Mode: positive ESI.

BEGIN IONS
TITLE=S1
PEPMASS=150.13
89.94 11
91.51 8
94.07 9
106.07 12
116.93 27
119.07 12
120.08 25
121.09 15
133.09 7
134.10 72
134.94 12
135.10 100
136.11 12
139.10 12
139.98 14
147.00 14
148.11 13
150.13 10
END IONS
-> Ion formula probably C10H16N+. A better scan would help confirm this. (p = 0.87). tR 1.0 min.

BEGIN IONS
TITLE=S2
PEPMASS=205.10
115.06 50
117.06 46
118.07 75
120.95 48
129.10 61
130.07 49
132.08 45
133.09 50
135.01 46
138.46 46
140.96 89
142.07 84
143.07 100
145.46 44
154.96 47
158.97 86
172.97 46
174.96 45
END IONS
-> The ion is C11H13N2O2+. A better scan would help confirm this. tR 1.3 min.

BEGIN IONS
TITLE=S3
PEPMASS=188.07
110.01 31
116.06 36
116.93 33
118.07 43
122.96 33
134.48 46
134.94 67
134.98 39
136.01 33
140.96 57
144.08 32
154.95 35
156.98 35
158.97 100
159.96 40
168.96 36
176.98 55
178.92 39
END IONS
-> The ion is C11H10NO2+. A better scan would help confirm this. tR 1.4 min.

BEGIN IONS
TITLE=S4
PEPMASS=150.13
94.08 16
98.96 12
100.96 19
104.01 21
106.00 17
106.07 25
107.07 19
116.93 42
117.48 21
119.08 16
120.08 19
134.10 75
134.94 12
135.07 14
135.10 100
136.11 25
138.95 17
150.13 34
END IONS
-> The ion is C10H16N+. A better scan would help confirm this. tR 1.9 min.

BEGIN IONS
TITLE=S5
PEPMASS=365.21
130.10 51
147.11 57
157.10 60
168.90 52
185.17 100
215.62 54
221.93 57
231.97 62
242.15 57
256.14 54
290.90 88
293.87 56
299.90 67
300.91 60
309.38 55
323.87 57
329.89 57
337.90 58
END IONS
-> Ion formula probably C24H29O3+. A better scan would help confirm this. tR 2.6 min.

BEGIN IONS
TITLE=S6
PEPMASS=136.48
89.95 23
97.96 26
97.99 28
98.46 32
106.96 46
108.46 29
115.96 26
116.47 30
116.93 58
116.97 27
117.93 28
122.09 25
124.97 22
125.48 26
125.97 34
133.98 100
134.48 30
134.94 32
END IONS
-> Reads as inorganic or metal-containing ion. A better scan would help confirm this. (p = 0.65). tR 2.6 min.

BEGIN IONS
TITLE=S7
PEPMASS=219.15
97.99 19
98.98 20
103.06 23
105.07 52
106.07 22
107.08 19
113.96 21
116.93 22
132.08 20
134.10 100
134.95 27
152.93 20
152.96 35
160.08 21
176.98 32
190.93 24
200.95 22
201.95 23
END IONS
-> Ion formula probably C13H19N2O+. A better scan would help confirm this. tR 3.1 min.

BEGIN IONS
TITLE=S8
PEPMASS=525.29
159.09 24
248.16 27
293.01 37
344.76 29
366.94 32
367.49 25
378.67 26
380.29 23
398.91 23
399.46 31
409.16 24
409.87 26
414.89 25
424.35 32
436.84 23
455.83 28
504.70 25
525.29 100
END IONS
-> Ion formula probably C22H46NaO12+. Another ion of the same compound would help confirm this. tR 3.3 min.

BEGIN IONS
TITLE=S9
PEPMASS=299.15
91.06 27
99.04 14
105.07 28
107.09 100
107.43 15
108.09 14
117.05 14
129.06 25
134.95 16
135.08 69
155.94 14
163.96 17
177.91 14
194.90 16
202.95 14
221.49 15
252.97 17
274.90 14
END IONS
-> Ion formula probably C15H23O6+. A better scan would help confirm this. tR 3.5 min.

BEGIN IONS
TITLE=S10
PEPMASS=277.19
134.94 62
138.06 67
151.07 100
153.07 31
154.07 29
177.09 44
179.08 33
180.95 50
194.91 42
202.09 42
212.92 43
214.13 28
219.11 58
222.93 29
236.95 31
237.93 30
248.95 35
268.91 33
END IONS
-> Ion formula probably C16H25N2O2+. A better scan would help confirm this. tR 3.8 min.

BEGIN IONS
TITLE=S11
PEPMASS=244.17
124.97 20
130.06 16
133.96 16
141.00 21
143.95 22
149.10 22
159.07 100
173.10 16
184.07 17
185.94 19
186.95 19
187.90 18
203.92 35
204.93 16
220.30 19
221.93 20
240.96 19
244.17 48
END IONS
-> Ion formula probably C16H22NO+. A better scan would help confirm this. tR 5.1 min.

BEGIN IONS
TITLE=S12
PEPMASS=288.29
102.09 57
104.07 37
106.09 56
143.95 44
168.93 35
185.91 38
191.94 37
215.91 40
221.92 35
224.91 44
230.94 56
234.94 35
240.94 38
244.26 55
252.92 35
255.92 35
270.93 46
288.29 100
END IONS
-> The ion is C17H38NO2+. A better scan would help confirm this. tR 5.4 min.

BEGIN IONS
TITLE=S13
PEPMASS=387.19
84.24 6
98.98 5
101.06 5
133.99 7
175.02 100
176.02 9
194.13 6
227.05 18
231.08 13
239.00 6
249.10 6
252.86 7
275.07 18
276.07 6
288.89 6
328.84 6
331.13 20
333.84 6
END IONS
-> Ion formula probably C21H27N2O5+. A better scan would help confirm this. tR 5.5 min.

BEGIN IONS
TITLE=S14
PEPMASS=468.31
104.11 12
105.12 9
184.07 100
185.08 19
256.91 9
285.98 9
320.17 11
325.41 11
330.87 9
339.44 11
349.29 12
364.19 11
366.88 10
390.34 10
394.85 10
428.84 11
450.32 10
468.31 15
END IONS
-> The ion is C22H47NO7P+. A better scan would help confirm this. tR 5.7 min.

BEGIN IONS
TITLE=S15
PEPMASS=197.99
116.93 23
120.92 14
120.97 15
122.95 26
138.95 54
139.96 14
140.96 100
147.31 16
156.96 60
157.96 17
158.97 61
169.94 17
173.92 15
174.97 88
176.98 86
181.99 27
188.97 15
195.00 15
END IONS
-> Reads as inorganic or metal-containing ion. A better scan would help confirm this. (p = 0.78). tR 5.7 min.

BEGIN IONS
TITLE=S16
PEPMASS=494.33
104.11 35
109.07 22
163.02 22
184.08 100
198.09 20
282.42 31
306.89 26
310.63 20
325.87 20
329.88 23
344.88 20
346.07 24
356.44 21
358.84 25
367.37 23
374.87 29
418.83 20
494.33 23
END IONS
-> Ion formula probably C24H49NO7P+. A better scan would help confirm this. tR 5.9 min.

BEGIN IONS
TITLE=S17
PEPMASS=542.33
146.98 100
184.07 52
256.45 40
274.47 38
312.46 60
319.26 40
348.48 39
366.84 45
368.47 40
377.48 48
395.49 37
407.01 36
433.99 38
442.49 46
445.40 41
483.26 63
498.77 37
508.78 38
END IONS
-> Ion formula probably C26H50NNaO7P+. A better scan would help confirm this. tR 6.0 min.

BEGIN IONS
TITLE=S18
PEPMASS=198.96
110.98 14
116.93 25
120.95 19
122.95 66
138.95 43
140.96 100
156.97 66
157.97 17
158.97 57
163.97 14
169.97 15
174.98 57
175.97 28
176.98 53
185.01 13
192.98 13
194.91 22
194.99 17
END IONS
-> Reads as inorganic or metal-containing ion. A better scan would help confirm this. (p = 0.78). tR 6.1 min.

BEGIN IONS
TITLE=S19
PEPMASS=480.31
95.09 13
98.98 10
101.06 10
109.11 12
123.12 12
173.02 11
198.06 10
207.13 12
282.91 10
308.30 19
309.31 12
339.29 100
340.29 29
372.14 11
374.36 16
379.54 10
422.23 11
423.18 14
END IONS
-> Ion C23H47NO7P+, likely [M+H]+ of C23H46NO7P; structure open. Likely class: Glycerophospholipids. A better scan would help confirm this. (p = 0.81). tR 6.3 min.

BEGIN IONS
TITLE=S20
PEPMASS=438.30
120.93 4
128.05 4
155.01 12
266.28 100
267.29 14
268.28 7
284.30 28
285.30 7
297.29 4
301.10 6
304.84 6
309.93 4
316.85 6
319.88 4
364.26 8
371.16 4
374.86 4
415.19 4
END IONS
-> Ion formula probably C21H45NO6P+. A better scan would help confirm this. (p = 0.90). tR 6.4 min.

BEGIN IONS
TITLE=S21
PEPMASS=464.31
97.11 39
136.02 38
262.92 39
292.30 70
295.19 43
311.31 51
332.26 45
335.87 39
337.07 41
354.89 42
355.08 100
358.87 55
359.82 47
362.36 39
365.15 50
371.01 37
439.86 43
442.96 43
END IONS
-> Ion formula probably C23H47NO6P+. A better scan would help confirm this. tR 6.6 min.

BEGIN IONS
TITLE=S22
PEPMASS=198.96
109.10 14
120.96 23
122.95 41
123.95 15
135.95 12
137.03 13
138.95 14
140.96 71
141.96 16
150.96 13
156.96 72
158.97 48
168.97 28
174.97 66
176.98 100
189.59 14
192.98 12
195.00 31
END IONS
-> Reads as inorganic or metal-containing ion. A better scan would help confirm this. (p = 0.69). tR 6.6 min.

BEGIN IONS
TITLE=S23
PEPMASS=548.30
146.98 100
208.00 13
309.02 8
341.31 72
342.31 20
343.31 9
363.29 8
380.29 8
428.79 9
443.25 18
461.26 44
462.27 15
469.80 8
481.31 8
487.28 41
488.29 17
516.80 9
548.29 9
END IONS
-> A weak lead: LPS 18:0, C24H48NO9P, [M+Na]+. A better scan would help confirm this. (p = 0.54). tR 6.8 min.

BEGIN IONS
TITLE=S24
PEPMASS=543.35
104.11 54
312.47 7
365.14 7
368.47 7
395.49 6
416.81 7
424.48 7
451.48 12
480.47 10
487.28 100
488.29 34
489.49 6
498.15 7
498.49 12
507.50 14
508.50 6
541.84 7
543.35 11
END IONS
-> Likely the lipid LPS 18:0 (C24H48NO9P, [M+NH4]+). Another ion of the same compound would help confirm this. (p = 0.70). tR 6.9 min.

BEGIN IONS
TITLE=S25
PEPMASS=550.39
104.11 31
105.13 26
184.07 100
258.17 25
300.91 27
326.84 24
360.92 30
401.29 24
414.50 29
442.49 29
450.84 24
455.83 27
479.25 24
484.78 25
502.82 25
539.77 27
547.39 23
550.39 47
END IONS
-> Ion formula probably C28H57NO7P+. A better scan would help confirm this. tR 7.0 min.

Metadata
Source: Homo sapiens
Acquired on: maXis
Preparation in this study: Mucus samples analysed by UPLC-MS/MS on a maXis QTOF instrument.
Sample: material: sinus mucus
Title: CF sinusitis samples
